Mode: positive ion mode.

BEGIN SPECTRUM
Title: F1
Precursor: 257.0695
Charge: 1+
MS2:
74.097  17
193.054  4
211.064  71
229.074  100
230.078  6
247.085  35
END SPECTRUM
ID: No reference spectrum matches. No formula scored well. Neutral losses: CO to 229.074, CH2O2 to 211.064. Observed at 13.4 min.

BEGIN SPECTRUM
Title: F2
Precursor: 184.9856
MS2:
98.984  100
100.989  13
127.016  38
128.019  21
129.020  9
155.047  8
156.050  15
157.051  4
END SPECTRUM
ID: Likely inorganic or metal-containing ion. A better scan would help confirm this. Observed at 13.4 min.

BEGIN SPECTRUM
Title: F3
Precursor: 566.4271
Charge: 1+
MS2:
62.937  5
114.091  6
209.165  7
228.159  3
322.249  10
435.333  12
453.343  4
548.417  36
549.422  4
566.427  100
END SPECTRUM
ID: Tentatively O=C1CCCCCNC(=O)CCCCCNC(=O)CCCCCNC(=O)CCCCCNC(=O)CCCCCN1 (C30H55N5O5, [M+H]+). Observed at 13.4 min.
Peak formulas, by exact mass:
  566.427 C30H56N5O5+ (precursor)
  548.417 C30H54N5O4+
  453.343 C24H45N4O4+
  435.333 C24H43N4O3+
  322.249 C18H32N3O2+
  209.165 C12H21N2O+
  114.091 C6H12NO+
Structure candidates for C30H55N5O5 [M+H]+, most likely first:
  0.56 O=C1CCCCCNC(=O)CCCCCNC(=O)CCCCCNC(=O)CCCCCNC(=O)CCCCCN1
  0.44 none of these

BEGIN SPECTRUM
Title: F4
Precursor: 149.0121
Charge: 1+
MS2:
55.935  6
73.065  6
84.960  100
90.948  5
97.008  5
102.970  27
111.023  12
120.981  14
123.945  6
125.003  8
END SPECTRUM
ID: Reads as calcium adduct ion (CaC3H9O4+). Observed at 13.4 min.

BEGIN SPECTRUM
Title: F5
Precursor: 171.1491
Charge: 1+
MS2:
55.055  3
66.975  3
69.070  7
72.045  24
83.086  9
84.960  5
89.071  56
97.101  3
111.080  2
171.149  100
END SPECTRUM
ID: Tentatively 3-Cyclohexyl-1,1-dimethylurea, CN(C)C(=O)NC1CCCCC1 (C9H18N2O, [M+H]+). Observed at 13.4 min.
Peak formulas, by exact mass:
  171.149 C9H19N2O+ (precursor)
  111.080 C7H11O+
  97.101 C7H13+
  89.071 C3H9N2O+
  83.086 C6H11+
  72.045 C3H6NO+
  69.070 C5H9+
  55.055 C4H7+
Structure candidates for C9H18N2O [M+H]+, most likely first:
  0.62 3-Cyclohexyl-1,1-dimethylurea, CN(C)C(=O)NC1CCCCC1
  0.38 none of these

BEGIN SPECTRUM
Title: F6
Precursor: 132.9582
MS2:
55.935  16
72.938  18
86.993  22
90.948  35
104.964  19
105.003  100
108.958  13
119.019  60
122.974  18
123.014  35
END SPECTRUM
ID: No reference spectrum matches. No formula scored well. Neutral losses: CO to 104.964, C2H2O to 90.948, C2H4O2 to 72.938. Observed at 13.4 min.

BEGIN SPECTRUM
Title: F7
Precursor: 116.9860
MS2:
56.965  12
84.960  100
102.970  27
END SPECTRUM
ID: Likely inorganic or metal-containing ion. Observed at 13.4 min.

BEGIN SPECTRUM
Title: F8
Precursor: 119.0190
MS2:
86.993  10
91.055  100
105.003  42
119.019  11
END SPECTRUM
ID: Reads as magnesium adduct ion (MgC2H7O4+). Observed at 13.4 min.

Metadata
Organism: Pavona decussata
Acquired on: ThermoTM Q-ExactiveTM mass spectrometer
Preparation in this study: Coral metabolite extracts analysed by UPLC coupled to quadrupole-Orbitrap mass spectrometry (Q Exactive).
Material: coral
Dataset: Metabolomics of thermal stress-induced coral blenching
